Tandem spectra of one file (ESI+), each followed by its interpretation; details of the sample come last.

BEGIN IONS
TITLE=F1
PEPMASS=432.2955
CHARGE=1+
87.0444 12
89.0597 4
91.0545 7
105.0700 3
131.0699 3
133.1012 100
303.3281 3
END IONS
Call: Likely formula C22H38O7 ([M+NH4]+, ion C22H42NO7+). Observed at 286 s.
Fragment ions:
- m/z 133.1012 C10H13+
- m/z 91.0545 C7H7+
- m/z 87.0444 C4H7O2+

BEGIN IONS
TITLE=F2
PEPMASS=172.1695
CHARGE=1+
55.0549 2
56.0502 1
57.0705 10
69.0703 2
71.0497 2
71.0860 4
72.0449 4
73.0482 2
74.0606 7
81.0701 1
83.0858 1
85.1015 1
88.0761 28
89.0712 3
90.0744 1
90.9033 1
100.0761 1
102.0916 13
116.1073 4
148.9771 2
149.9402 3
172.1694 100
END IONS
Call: Likely Decanamide, CCCCCCCCCC(N)=O (C10H21NO, [M+H]+). Class: Fatty Acyls. Observed at 290 s.
Fragment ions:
- m/z 172.1694 C10H22NO+ precursor
- m/z 116.1073 C6H14NO+ from *CCCCCC(N)=O
- m/z 102.0916 C5H12NO+ from *CCCCC(N)=O
- m/z 88.0761 C4H10NO+ from *CCCC(N)=O
- m/z 85.1015 C6H13+ from *CCCCCC
- m/z 74.0606 C3H8NO+ loss of C7H14
- m/z 72.0449 C3H6NO+ loss of C7H16
- m/z 71.0860 C5H11+ from *CCCCC
- m/z 71.0497 C4H7O+ loss of C6H15N
- m/z 69.0703 C5H9+ loss of C5H13NO
- m/z 57.0705 C4H9+ from *CCCC
- m/z 55.0549 C4H7+ loss of C6H15NO
Ranked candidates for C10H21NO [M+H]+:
- Decanamide, CCCCCCCCCC(N)=O: 0.72
- something else: 0.28

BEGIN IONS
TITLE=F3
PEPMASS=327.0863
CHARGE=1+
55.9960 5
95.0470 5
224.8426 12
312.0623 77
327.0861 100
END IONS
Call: Likely formula C18H14O6 ([M+H]+, ion C18H15O6+). Observed at 291 s.
Fragment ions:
- m/z 327.0861 C18H15O6+ precursor
- m/z 312.0623 C17H12O6+•

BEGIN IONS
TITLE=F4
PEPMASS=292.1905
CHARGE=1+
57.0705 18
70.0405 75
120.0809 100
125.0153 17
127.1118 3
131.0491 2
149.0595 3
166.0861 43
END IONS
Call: Tentatively Phe-C8:0, CCCCCCCC(=O)NC(Cc1ccccc1)C(=O)O (C17H25NO3, [M+H]+). Class: Carboxylic acids and derivatives. Observed at 308 s.
Fragment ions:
- m/z 166.0861 C9H12NO2+ loss of C8H14O
- m/z 120.0809 C8H10N+ loss of C9H16O3
- m/z 57.0705 C4H9+
Ranked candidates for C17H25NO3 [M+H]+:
- Phe-C8:0, CCCCCCCC(=O)NC(Cc1ccccc1)C(=O)O: 0.69
- something else: 0.31

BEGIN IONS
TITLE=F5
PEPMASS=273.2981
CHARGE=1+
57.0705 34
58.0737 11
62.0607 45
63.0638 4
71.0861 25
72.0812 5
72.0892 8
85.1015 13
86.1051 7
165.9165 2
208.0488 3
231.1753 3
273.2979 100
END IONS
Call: Likely formula C17H37NO ([M+H]+, ion C17H38NO+). What was isolated is the M+1 isotope of that ion. Observed at 324 s.

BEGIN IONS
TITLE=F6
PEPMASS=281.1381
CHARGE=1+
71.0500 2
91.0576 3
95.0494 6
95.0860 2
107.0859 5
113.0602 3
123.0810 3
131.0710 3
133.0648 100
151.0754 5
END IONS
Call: Likely formula C15H20O5 ([M+H]+, ion C15H21O5+). Class: Benzene and substituted derivatives. Observed at 325 s.
Fragment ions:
- m/z 151.0754 C9H11O2+ loss of C6H10O3
- m/z 133.0648 C9H9O+ loss of C6H12O4
- m/z 107.0859 C8H11+ loss of C7H10O5
- m/z 95.0494 C6H7O+ loss of C9H14O4

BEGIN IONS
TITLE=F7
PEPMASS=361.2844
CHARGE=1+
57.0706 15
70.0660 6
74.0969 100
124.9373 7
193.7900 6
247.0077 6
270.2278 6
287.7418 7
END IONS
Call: Tentative formulas, best first: C22H37N2O2+ (35% of fragment height). Fragments with one fitting formula: 74.0969 C4H12N+. Observed at 325 s.

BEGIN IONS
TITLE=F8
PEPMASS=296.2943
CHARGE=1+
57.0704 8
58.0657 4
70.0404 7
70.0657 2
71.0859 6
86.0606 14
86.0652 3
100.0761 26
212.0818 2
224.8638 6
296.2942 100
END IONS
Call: Ion formula probably C19H38NO+. Observed at 335 s.
Fragment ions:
- m/z 296.2942 C19H38NO+ precursor
- m/z 100.0761 C5H10NO+ loss of C14H28
- m/z 86.0606 C4H8NO+
- m/z 71.0859 C5H11+
- m/z 70.0657 C4H8N+
- m/z 58.0657 C3H8N+
- m/z 57.0704 C4H9+

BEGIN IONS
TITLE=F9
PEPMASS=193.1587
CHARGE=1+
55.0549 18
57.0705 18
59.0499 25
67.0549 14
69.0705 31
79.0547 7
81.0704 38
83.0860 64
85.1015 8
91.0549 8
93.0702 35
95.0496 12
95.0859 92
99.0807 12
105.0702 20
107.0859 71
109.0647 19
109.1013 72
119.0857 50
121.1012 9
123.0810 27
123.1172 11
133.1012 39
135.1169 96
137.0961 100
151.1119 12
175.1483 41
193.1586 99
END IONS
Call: Likely formula C13H20O ([M+H]+, ion C13H21O+). Observed at 336 s.
Fragment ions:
- m/z 193.1586 C13H21O+ precursor
- m/z 175.1483 C13H19+ loss of H2O
- m/z 151.1119 C10H15O+ loss of C3H6
- m/z 137.0961 C9H13O+ loss of C4H8
- m/z 135.1169 C10H15+ loss of C3H6O
- m/z 133.1012 C10H13+ loss of C3H8O
- m/z 123.1172 C9H15+ loss of C4H6O
- m/z 123.0810 C8H11O+ loss of C5H10
- m/z 121.1012 C9H13+ loss of C4H8O
- m/z 119.0857 C9H11+ loss of C4H10O
- m/z 109.1013 C8H13+ loss of C5H8O
- m/z 109.0647 C7H9O+ loss of C6H12
- m/z 107.0859 C8H11+ loss of C5H10O
- m/z 105.0702 C8H9+ loss of C5H12O
- m/z 99.0807 C6H11O+ loss of C7H10
- m/z 95.0859 C7H11+ loss of C6H10O
- m/z 95.0496 C6H7O+ loss of C7H14
- m/z 93.0702 C7H9+ loss of C6H12O
- m/z 91.0549 C7H7+ loss of C6H14O
- m/z 85.1015 C6H13+ loss of C7H8O
- m/z 83.0860 C6H11+ loss of C7H10O
- m/z 81.0704 C6H9+ loss of C7H12O
- m/z 79.0547 C6H7+ loss of C7H14O
- m/z 69.0705 C5H9+ loss of C8H12O
- m/z 67.0549 C5H7+ loss of C8H14O
- m/z 59.0499 C3H7O+ loss of C10H14
- m/z 57.0705 C4H9+ loss of C9H12O
- m/z 55.0549 C4H7+ loss of C9H14O
Ranked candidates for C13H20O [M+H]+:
- beta-ionone, CC(=O)C=CC1=C(C)CCCC1(C)C: 0.29
- 2-methyl-3-(2,6,6-trimethylcyclohex-2-en-1-yl)prop-2-enal, CC(C=O)=CC1C(C)=CCCC1(C)C: 0.04
- 3a,6-dimethyl-6a-propan-2-yl-3,4-dihydro-1H-pentalen-2-one, CC1=CCC2(C)CC(=O)CC12C(C)C: 0.04
- CC(C)=C1CCC2(C)CC(=O)CC12C: 0.03
- something else: 0.60

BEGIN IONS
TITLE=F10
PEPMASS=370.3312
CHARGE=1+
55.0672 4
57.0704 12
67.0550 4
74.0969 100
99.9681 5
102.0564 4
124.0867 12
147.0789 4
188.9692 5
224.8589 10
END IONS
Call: Likely formula C22H43NO3 ([M+H]+, ion C22H44NO3+). A better scan would help confirm this. Observed at 337 s.
Fragment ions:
- m/z 74.0969 C4H12N+
- m/z 57.0704 C4H9+

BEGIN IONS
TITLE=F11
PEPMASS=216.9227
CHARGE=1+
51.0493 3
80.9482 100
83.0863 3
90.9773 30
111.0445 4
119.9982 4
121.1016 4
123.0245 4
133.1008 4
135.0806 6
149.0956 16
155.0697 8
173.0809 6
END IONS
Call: Likely salt cluster ion: C2H2O4ClNa4+. Observed at 339 s.

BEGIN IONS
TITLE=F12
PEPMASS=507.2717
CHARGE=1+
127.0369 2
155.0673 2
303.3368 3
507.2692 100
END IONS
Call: Ion formula probably C29H40NaO6+. Observed at 350 s.
Fragment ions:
- m/z 507.2692 C29H40NaO6+ precursor
- m/z 155.0673 C6H12NaO3+
- m/z 127.0369 C4H8NaO3+

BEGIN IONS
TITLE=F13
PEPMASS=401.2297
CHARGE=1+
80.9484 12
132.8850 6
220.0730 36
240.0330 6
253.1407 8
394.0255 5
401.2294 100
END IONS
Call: Ion formula probably C22H34NaO5+. Observed at 359 s.
Fragment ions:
- m/z 401.2294 C22H34NaO5+ precursor
- m/z 253.1407 C12H22NaO4+ loss of C10H12O
- m/z 220.0730 C12H12O4+•

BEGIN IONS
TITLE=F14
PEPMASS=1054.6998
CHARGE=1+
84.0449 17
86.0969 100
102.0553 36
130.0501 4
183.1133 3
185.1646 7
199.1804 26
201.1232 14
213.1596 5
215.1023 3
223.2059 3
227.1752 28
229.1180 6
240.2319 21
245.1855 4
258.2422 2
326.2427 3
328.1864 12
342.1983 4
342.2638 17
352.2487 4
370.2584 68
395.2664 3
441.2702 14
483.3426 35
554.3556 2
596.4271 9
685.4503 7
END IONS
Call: Tentatively CCC(C)CCCCCCCCC(O)CC(=O)NC(CCC(=O)O)C(=O)NC(CC(C)C)C(=O)NC(CC(C)C)C(=O)NC(C(=O)NC(CC(=O)O)C(=O)NC(CC(C)C)C(=O)NC(CC(C)C)C(=O)O)C(C)C or a related isomer (C53H95N7O14, [M+H]+). Class: Carboxylic acids and derivatives. Observed at 360 s.
Fragment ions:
- m/z 483.3426 C26H47N2O6+
- m/z 370.2584 C20H36NO5+
- m/z 352.2487 C20H34NO4+
- m/z 342.2638 C19H36NO4+
- m/z 328.1864 C15H26N3O5+
- m/z 245.1855 C12H25N2O3+
- m/z 240.2319 C15H30NO+
- m/z 229.1180 C10H17N2O4+
- m/z 227.1752 C12H23N2O2+
- m/z 213.1596 C11H21N2O2+
- m/z 201.1232 C9H17N2O3+
- m/z 199.1804 C11H23N2O+
- m/z 185.1646 C10H21N2O+
- m/z 102.0553 C4H8NO2+
- m/z 86.0969 C5H12N+
- m/z 84.0449 C4H6NO+
Ranked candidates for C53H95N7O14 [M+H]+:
- CCC(C)CCCCCCCCC(O)CC(=O)NC(CCC(=O)O)C(=O)NC(CC(C)C)C(=O)NC(CC(C)C)C(=O)NC(C(=O)NC(CC(=O)O)C(=O)NC(CC(C)C)C(=O)NC(CC(C)C)C(=O)O)C(C)C: 0.19
- CC(C)CCCCCCCCCC(O)CC(=O)NC(CCC(=O)O)C(=O)NC(CC(C)C)C(=O)NC(CC(C)C)C(=O)NC(C(=O)NC(CC(=O)O)C(=O)NC(CC(C)C)C(=O)NC(CC(C)C)C(=O)O)C(C)C: 0.12
- Gageostatin B, CCC(C)CC(C)CCCCCC(O)CC(=O)NC(CCC(=O)O)C(=O)NC(CC(C)C)C(=O)NC(CC(C)C)C(=O)NC(C(=O)NC(CC(=O)O)C(=O)NC(CC(C)C)C(=O)NC(CC(C)C)C(=O)O)C(C)C: 0.05
- something else: 0.64

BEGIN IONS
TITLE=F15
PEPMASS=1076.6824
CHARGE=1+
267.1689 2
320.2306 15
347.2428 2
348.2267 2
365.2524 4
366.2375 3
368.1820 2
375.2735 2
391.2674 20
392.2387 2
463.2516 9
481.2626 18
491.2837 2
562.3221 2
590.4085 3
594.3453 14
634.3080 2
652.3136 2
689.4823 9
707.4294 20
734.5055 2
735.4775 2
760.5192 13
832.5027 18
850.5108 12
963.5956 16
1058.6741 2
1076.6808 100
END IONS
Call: Tentatively CCC(C)CCCCCCCCC(O)CC(=O)NC(CCC(=O)O)C(=O)NC(CC(C)C)C(=O)NC(CC(C)C)C(=O)NC(C(=O)NC(CC(=O)O)C(=O)NC(CC(C)C)C(=O)NC(CC(C)C)C(=O)O)C(C)C or a related isomer (C53H95N7O14, [M+Na]+). Class: Carboxylic acids and derivatives. Observed at 360 s.
Fragment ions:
- m/z 1076.6808 C53H95N7NaO14+ precursor
- m/z 1058.6741 C53H93N7NaO13+ loss of H2O
- m/z 850.5108 C36H73N7NaO14+
- m/z 707.4294 C32H64N2NaO13+
- m/z 368.1820 C17H26N3O6+
- m/z 365.2524 C17H34N4NaO3+
- m/z 348.2267 C17H31N3NaO3+
- m/z 320.2306 C16H31N3NaO2+
Ranked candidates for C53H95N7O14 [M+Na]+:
- CC(C)CCCCCCCCCC(O)CC(=O)NC(CCC(=O)O)C(=O)NC(CC(C)C)C(=O)NC(CC(C)C)C(=O)NC(C(=O)NC(CC(=O)O)C(=O)NC(CC(C)C)C(=O)NC(CC(C)C)C(=O)O)C(C)C: 0.14
- CCC(C)CCCCCCCCC(O)CC(=O)NC(CCC(=O)O)C(=O)NC(CC(C)C)C(=O)NC(CC(C)C)C(=O)NC(C(=O)NC(CC(=O)O)C(=O)NC(CC(C)C)C(=O)NC(CC(C)C)C(=O)O)C(C)C: 0.13
- Gageostatin B, CCC(C)CC(C)CCCCCC(O)CC(=O)NC(CCC(=O)O)C(=O)NC(CC(C)C)C(=O)NC(CC(C)C)C(=O)NC(C(=O)NC(CC(=O)O)C(=O)NC(CC(C)C)C(=O)NC(CC(C)C)C(=O)O)C(C)C: 0.03
- something else: 0.70

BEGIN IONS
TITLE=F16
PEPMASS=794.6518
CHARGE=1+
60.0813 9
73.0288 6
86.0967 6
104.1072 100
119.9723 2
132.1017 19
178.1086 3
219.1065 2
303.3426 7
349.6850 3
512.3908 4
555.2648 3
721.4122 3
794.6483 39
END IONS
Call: Ion formula probably C47H88NO8+. Observed at 366 s.
Fragment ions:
- m/z 794.6483 C47H88NO8+ precursor
- m/z 132.1017 C6H14NO2+
- m/z 104.1072 C5H14NO+
- m/z 86.0967 C5H12N+
- m/z 73.0288 C3H5O2+
- m/z 60.0813 C3H10N+

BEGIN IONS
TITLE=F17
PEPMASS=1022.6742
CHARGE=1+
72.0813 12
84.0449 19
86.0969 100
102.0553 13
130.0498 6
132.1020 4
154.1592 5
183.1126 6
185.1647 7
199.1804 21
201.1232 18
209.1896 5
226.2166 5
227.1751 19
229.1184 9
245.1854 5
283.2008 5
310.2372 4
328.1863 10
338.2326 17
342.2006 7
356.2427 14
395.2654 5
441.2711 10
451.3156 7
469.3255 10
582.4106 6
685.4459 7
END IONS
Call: Likely formula C52H91N7O13 ([M+H]+, ion C52H92N7O13+). Class: Peptidomimetics. Observed at 375 s.
Fragment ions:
- m/z 582.4106 C31H56N3O7+
- m/z 441.2711 C21H37N4O6+
- m/z 356.2427 C19H34NO5+
- m/z 338.2326 C19H32NO4+
- m/z 328.1863 C15H26N3O5+
- m/z 310.2372 C18H32NO3+
- m/z 245.1854 C12H25N2O3+
- m/z 229.1184 C10H17N2O4+
- m/z 227.1751 C12H23N2O2+
- m/z 226.2166 C14H28NO+
- m/z 209.1896 C14H25O+
- m/z 201.1232 C9H17N2O3+
- m/z 199.1804 C11H23N2O+
- m/z 185.1647 C10H21N2O+
- m/z 183.1126 C9H15N2O2+
- m/z 154.1592 C10H20N+
- m/z 132.1020 C6H14NO2+
- m/z 130.0498 C5H8NO3+
- m/z 102.0553 C4H8NO2+
- m/z 86.0969 C5H12N+
- m/z 84.0449 C4H6NO+
- m/z 72.0813 C4H10N+
Ranked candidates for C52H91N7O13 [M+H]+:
- Surfactin B, CC(C)CCCCCCCCC1CC(=O)NC(CCC(=O)O)C(=O)NC(CC(C)C)C(=O)NC(CC(C)C)C(=O)NC(C(C)C)C(=O)NC(CC(=O)O)C(=O)NC(CC(C)C)C(=O)NC(CC(C)C)C(=O)O1: 0.30
- CCC(C)CCCCCCCC1CC(=O)NC(CCC(=O)O)C(=O)NC(CC(C)C)C(=O)NC(CC(C)C)C(=O)NC(C(C)C)C(=O)NC(CC(=O)O)C(=O)NC(CC(C)C)C(=O)NC(CC(C)C)C(=O)O1: 0.17
- CCC(C)C1NC(=O)C(CC(C)C)NC(=O)C(CC(=O)O)NC(=O)C(C(C)C)NC(=O)C(CC(C)C)NC(=O)C(CC(C)C)NC(=O)C(CCC(=O)O)NC(=O)CC(CCCCCCCCC(C)C)OC1=O: 0.16
- Surfactin, CCCCCCCCCCCC1CC(=O)NC(CCC(=O)O)C(=O)NC(CC(C)C)C(=O)NC(CC(C)C)C(=O)NC(C(C)C)C(=O)NC(CC(=O)O)C(=O)NC(CC(C)C)C(=O)NC(CC(C)C)C(=O)O1: 0.09
- something else: 0.28

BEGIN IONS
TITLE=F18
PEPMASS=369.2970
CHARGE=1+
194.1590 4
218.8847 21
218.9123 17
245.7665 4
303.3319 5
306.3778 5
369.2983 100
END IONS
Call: Composition C20H42NaO4+; not identified further. This ion alone may not settle the call. Observed at 380 s.

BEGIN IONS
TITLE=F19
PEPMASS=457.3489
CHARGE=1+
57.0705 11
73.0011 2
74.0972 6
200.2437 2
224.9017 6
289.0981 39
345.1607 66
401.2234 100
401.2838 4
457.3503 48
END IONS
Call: Ion formula probably C24H50NaO6+. This ion alone may not settle the call. Some main peaks are unassigned, so the spectrum may be mixed. Observed at 386 s.

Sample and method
Organism or sample type: Bacillus subtilis
Acquired on: Q Exactive HF
Preparation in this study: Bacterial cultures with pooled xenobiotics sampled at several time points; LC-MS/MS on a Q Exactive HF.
Time: time point 2
Method: Q Exactive HF
Project: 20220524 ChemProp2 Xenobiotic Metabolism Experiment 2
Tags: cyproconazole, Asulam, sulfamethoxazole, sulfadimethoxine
